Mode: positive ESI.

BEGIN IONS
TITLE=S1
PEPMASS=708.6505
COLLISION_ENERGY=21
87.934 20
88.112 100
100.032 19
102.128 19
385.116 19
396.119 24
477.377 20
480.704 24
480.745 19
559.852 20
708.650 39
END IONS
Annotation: Ranked ion formulas (unconfirmed): C44H86NO5+, score 0.19. Retention 551 s.

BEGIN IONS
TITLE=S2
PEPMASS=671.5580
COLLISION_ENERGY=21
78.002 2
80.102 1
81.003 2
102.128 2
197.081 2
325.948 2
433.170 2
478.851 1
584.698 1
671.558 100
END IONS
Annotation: Composition C41H76NaO5+; not identified further. Another ion of the same compound would help confirm this. Retention 549 s.

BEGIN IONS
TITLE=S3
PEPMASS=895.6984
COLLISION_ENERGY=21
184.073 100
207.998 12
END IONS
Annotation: Likely the lipid PC 44:4 (C52H96NO8P, [M+H]+). The selected precursor is its M+1 isotope peak. (p = 0.73). Retention 552 s.

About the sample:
Sample origin: Homo sapiens; human cytomegalovirus
Mass spectrometer: Thermo Orbitrap Exploris 240
Preparation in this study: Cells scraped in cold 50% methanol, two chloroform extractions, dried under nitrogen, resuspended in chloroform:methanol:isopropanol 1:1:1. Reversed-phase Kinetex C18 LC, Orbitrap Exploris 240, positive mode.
Treatment: HCMV infection with vehicle (water)
Method: positive mode, reversed phase C18
Strain: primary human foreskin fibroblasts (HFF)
Time: 72 hours post infection
Material: cultured primary fibroblast cells
Dataset: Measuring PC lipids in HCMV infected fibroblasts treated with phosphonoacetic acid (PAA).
